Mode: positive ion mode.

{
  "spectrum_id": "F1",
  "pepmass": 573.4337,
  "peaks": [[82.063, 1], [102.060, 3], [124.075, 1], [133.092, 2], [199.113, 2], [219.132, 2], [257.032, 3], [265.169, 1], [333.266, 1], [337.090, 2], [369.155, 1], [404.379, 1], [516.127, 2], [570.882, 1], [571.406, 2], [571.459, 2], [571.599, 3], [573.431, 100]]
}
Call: Composition C30H62NaO8+; not identified further. Another ion of the same compound would help confirm this. tR 5.7 min.

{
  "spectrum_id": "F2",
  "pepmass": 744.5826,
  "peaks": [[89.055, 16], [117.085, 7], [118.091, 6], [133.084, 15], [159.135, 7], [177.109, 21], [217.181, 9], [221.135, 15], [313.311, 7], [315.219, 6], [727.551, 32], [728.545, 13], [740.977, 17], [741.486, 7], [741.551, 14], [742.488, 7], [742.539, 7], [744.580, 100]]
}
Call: Ion formula probably C38H82NO12+. tR 5.6 min.

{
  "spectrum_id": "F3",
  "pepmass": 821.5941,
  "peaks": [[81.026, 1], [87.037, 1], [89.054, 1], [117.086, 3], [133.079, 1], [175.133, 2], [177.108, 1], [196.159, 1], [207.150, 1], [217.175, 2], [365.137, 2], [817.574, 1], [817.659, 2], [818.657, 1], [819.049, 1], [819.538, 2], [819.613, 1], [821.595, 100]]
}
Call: Ion formula probably C42H86NaO13+. Another ion of the same compound would help confirm this. tR 6.0 min.

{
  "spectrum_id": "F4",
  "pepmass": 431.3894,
  "peaks": [[81.067, 4], [125.131, 4], [131.082, 4], [173.143, 4], [177.118, 5], [177.161, 4, "C13H21+"], [197.011, 5], [213.166, 4], [275.276, 14], [276.276, 4], [299.272, 5, "C22H35+"], [395.366, 15, "C29H47+"], [396.374, 9], [413.378, 100, "C29H49O+"], [414.382, 19], [429.322, 4], [429.377, 4], [431.391, 13, "precursor"]]
}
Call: Ion formula probably C29H51O2+. tR 5.7 min.

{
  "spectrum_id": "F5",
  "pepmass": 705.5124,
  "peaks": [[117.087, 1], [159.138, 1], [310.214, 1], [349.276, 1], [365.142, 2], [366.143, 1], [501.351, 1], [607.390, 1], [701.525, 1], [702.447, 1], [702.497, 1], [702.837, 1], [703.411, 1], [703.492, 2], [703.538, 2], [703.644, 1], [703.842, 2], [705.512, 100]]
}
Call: Ion formula probably C36H74NaO11+. Another ion of the same compound would help confirm this. tR 5.6 min.

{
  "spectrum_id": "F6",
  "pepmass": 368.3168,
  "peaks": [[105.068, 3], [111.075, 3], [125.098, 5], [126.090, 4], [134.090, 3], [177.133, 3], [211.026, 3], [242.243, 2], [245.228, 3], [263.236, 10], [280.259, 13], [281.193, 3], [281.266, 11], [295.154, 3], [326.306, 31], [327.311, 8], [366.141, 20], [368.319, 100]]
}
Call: Precursor loses C2H2O to 326.306. tR 5.6 min.

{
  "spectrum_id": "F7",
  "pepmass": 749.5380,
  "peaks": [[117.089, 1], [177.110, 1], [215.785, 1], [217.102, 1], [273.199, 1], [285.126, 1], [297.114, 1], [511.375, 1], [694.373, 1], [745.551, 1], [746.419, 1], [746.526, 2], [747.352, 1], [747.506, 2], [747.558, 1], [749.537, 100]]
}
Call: Ion formula probably C38H78NaO12+. Another ion of the same compound would help confirm this. tR 5.6 min.

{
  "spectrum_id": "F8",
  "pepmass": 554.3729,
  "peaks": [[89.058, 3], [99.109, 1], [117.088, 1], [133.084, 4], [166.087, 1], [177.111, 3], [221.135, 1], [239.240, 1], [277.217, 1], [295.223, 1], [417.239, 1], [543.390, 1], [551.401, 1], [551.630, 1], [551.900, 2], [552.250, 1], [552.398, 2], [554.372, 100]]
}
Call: By mass alone: 89.058 C4H9O2+. tR 5.9 min.

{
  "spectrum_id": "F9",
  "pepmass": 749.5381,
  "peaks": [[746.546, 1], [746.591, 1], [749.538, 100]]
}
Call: Composition C38H78NaO12+; not identified further. Another ion of the same compound would help confirm this. tR 5.6 min.

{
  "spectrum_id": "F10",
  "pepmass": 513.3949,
  "peaks": [[163.146, 8, "C12H19+"], [175.149, 9, "C13H19+"], [189.160, 47], [190.167, 11], [191.180, 57, "C14H23+"], [201.163, 7, "C15H21+"], [203.180, 80, "C15H23+"], [204.181, 24], [217.190, 9], [218.201, 8], [263.205, 29], [264.208, 9], [393.359, 26], [453.373, 47, "C31H49O2+"], [454.375, 33], [511.354, 23], [511.395, 27], [513.394, 100, "precursor"]]
}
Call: Ion formula probably C33H53O4+. This scan alone may not settle the call. tR 5.7 min.

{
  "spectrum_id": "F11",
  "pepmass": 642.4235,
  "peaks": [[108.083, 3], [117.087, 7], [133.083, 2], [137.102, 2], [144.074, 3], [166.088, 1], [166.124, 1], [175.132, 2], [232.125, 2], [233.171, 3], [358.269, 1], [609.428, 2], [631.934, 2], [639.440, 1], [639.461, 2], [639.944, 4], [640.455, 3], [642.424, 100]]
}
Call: By mass alone: 166.124 C10H16NO+. tR 5.9 min.

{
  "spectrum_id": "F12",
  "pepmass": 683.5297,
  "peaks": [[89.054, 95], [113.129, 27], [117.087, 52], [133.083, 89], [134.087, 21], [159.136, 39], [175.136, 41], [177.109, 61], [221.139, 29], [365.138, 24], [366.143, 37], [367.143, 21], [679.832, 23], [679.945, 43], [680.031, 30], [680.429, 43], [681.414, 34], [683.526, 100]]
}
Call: Likely formula C36H74O11 ([M+H]+, ion C36H75O11+). Some main peaks are unassigned, so the spectrum may be mixed. tR 5.6 min.

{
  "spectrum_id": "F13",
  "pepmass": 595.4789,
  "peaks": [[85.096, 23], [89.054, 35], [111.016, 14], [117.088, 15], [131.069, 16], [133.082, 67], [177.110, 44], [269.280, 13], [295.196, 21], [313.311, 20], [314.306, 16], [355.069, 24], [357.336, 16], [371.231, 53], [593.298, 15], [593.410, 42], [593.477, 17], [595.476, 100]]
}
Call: Ion formula probably C32H67O9+. Some main peaks are unassigned, so the spectrum may be mixed. tR 5.7 min.

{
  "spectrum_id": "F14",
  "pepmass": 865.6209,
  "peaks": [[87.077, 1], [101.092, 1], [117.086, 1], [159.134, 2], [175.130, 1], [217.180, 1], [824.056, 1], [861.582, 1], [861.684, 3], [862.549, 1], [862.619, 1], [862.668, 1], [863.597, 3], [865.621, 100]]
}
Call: Ion formula probably C44H90NaO14+. Another ion of the same compound would help confirm this. tR 6.0 min.

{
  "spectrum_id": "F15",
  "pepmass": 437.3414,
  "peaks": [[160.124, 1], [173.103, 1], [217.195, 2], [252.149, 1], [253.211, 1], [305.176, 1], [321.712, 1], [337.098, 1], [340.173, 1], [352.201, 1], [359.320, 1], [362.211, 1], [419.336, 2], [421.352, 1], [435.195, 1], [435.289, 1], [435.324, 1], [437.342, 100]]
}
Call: Ion formula probably C30H45O2+. This scan alone may not settle the call. tR 5.7 min.

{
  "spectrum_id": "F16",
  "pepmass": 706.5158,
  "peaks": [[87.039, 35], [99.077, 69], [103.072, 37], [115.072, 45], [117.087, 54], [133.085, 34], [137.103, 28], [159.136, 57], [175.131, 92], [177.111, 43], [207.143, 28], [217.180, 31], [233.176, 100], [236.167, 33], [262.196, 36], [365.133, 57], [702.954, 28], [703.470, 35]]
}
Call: Ion formula probably C41H73NO6P+. Another ion of the same compound would help confirm this. tR 6.0 min.

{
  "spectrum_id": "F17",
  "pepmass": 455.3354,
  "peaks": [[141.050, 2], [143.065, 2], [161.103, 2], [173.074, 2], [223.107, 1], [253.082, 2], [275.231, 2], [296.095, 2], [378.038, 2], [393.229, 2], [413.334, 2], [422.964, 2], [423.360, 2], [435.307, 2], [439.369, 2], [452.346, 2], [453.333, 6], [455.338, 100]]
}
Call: Not annotated. tR 5.7 min.

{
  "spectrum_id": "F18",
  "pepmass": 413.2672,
  "peaks": [[125.019, 1, "C4H6NaO3+"], [133.102, 1, "C10H13+"], [171.005, 1], [172.075, 1], [178.130, 1], [189.015, 3, "C8H6NaO4+"], [239.103, 1, "C14H16NaO2+"], [271.203, 2], [283.247, 1], [301.140, 15, "C16H22NaO4+"], [302.143, 1], [379.336, 2], [395.371, 3], [397.317, 2], [397.351, 6], [397.405, 1], [411.340, 2], [413.267, 100, "precursor"]]
}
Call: [M+Na]+ of C24H38O4; a weak lead is Diisooctyl phthalate, CC(C)CCCCCOC(=O)c1ccccc1C(=O)OCCCCCC(C)C or something close to it. Likely class: Benzene and substituted derivatives. tR 5.9 min.
Candidates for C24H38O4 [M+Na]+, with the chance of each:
  Dioctyl Phthalate, CCCCCCCCOC(=O)c1ccccc1C(=O)OCCCCCCCC 30%
  Diisooctyl phthalate, CC(C)CCCCCOC(=O)c1ccccc1C(=O)OCCCCCC(C)C 19%
  none of these 51%

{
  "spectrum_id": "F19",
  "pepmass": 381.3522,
  "peaks": [[81.065, 6], [109.098, 3], [131.081, 3], [133.098, 7], [137.129, 4], [145.100, 14, "C11H13+"], [147.115, 6, "C11H15+"], [151.146, 5, "C11H19+"], [159.115, 13, "C12H15+"], [161.129, 3], [173.131, 4, "C13H17+"], [199.150, 5], [213.160, 3], [255.208, 3, "C19H27+"], [261.258, 4, "C19H33+"], [287.272, 3, "C21H35+"], [315.304, 3, "C23H39+"], [381.353, 100, "precursor"]]
}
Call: Likely formula C28H48O2 ([M+H-2H2O]+, ion C28H45+). Likely class: Steroids and steroid derivatives. tR 5.8 min.
Candidates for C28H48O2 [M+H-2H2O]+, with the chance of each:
  CC(C)C(C)CCC(C)C1CCC2C3C(O)C=C4CC(O)CCC4(C)C3CCC12C 10%
  none of these 90%

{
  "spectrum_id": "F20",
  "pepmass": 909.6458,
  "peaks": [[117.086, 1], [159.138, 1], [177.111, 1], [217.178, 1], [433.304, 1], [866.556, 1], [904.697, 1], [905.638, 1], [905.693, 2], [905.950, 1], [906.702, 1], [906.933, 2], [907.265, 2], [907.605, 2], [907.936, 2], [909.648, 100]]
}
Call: Ion formula probably C46H94NaO15+. Another ion of the same compound would help confirm this. tR 5.9 min.

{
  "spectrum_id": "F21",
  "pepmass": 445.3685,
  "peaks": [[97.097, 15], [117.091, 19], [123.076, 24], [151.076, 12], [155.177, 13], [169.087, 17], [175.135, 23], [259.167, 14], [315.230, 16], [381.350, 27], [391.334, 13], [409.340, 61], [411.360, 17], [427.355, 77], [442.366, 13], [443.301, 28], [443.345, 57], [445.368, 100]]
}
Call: Ion formula probably C29H49O3+. tR 5.6 min.

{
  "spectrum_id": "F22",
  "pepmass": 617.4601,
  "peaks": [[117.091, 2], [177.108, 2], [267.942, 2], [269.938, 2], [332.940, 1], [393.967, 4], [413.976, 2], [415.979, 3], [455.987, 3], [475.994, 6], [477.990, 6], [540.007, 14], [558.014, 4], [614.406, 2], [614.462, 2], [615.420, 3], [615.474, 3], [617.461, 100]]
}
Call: Ion formula probably C32H66NaO9+. Another ion of the same compound would help confirm this. tR 5.7 min.

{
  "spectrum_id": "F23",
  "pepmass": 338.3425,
  "peaks": [[83.081, 2], [95.081, 2], [97.096, 4], [109.100, 2, "C8H13+"], [111.114, 2], [114.088, 2], [128.105, 3], [135.113, 3], [142.121, 2, "C8H16NO+"], [149.130, 2], [156.136, 2, "C9H18NO+"], [170.151, 2], [198.184, 2, "C12H24NO+"], [240.233, 2, "C15H30NO+"], [303.304, 8, "C22H39+"], [321.315, 18, "C22H41O+"], [322.320, 4], [338.343, 100, "precursor"]]
}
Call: A weak lead: FA 22:1 amide, C22H43NO, [M+H]+. tR 5.9 min.

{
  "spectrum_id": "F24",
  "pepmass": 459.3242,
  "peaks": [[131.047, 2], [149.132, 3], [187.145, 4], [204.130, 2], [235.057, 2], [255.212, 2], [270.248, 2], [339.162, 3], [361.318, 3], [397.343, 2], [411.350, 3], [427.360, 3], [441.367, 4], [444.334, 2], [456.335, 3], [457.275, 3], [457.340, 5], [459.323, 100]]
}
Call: Ion formula probably C30H44NaO2+. Another ion of the same compound would help confirm this. tR 5.7 min.

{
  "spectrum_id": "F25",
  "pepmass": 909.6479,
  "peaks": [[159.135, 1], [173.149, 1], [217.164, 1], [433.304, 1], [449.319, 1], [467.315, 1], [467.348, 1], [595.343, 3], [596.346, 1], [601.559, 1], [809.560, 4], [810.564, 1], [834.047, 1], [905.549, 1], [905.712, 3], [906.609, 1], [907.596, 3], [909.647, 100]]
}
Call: Ion formula probably C46H94NaO15+. Another ion of the same compound would help confirm this. tR 5.6 min.

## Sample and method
Sample origin: Homo sapiens
Mass spectrometer: maXis
Material: skin
Clinical group: healthy
Study: DrugMetabolism
MassIVE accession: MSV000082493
